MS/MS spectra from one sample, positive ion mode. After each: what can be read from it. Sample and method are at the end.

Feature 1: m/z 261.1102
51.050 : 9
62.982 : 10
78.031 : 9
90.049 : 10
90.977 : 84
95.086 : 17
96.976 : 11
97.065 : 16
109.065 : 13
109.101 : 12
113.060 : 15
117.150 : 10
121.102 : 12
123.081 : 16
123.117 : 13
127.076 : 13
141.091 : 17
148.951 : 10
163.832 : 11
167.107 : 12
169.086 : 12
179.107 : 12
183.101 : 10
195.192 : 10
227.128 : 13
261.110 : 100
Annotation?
Ion C13H18NaO4+, likely [M+Na]+ of C13H18O4; structure open. Another ion of the same compound would help confirm this. Retention 255 s.

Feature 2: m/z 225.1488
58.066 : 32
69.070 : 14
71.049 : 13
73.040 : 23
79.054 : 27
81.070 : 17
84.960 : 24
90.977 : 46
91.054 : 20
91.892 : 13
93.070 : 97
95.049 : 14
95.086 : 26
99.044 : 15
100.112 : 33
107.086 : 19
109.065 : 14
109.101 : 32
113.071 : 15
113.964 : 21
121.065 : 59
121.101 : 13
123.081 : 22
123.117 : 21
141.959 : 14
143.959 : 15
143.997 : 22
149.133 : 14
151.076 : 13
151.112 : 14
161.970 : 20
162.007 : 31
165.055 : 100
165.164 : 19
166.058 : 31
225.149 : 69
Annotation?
Ion C13H21O3+, likely [M+H]+ of C13H20O3; structure open. Retention 257 s.

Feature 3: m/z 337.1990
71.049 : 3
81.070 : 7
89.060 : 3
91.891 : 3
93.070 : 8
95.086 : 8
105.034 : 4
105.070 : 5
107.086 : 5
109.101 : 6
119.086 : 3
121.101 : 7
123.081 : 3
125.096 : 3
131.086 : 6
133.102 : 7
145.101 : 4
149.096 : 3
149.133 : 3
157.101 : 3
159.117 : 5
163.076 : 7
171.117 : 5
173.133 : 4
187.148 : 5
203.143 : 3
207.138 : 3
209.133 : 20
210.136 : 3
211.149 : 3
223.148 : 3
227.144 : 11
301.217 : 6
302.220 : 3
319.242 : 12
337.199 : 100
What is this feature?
Ion C17H30NaO5+, likely [M+Na]+ of C17H30O5; structure open. Another ion of the same compound would help confirm this. Retention 257 s.

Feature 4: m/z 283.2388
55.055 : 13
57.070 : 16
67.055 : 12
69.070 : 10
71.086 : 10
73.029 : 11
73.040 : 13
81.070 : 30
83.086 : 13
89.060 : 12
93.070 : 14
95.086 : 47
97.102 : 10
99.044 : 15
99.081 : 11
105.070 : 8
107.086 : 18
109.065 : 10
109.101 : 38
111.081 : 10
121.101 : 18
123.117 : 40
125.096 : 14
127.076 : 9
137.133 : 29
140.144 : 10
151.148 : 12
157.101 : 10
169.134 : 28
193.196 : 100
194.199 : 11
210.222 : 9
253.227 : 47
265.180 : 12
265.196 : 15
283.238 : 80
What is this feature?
Fragments: 253.227 C15H29N2O+, 193.196 C14H25+, 123.117 C9H15+, 95.086 C7H11+. Ion C16H31N2O2+, likely [M+H]+ of C16H30N2O2; structure open. Retention 257 s.

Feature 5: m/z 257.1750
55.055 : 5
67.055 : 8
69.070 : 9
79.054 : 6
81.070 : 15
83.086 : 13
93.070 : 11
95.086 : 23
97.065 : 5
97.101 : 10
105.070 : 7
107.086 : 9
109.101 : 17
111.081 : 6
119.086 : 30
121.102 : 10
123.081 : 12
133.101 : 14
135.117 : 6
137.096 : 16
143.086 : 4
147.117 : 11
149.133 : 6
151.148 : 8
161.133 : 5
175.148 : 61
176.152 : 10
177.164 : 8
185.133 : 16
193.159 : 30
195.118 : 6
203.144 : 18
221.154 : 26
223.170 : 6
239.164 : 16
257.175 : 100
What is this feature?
Peaks explained: 221.154 C14H21O2+, 193.159 C13H21O+, 175.148 C13H19+, 119.086 C9H11+. A weak lead: FA 14:2;O2, C14H24O4, [M+H]+. Retention 258 s.

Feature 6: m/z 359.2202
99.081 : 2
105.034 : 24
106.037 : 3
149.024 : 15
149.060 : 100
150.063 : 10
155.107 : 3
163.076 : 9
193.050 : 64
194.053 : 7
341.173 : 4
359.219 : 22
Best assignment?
Best ion formula, uncertain: C20H32NaO4+. This scan alone may not settle the call. Retention 260 s.

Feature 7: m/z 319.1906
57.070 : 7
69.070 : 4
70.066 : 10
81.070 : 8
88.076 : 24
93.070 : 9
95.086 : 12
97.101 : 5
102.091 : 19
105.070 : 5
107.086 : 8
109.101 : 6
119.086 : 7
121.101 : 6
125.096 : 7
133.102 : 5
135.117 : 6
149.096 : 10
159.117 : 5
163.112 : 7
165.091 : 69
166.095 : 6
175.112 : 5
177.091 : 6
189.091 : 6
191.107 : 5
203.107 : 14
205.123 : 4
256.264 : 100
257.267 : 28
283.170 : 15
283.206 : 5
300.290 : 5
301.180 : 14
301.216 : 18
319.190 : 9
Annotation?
Peaks explained: 301.180 C19H25O3+, 283.170 C19H23O2+, 203.107 C13H15O2+, 165.091 C10H13O2+. Best ion formula, uncertain: C19H27O4+. Retention 260 s.

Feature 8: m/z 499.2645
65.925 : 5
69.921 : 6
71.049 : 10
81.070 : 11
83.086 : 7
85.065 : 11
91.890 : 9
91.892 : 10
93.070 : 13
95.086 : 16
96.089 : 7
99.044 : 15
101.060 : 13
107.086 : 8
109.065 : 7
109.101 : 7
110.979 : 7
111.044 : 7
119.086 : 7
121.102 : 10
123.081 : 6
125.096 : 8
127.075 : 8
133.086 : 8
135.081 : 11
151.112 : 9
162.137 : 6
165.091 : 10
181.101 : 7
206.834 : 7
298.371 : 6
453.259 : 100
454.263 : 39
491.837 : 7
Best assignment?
Precursor loses CH2O2 to 453.259. By mass alone: 99.044 C5H7O2+, 95.086 C7H11+, 93.070 C7H9+. Retention 261 s.

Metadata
Organism or sample type: Homo sapiens
Acquired on: Q Exactive
Study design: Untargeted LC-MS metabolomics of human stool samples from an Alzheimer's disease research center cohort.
Material: stool
Title: U19 Stanford ADRC Samples
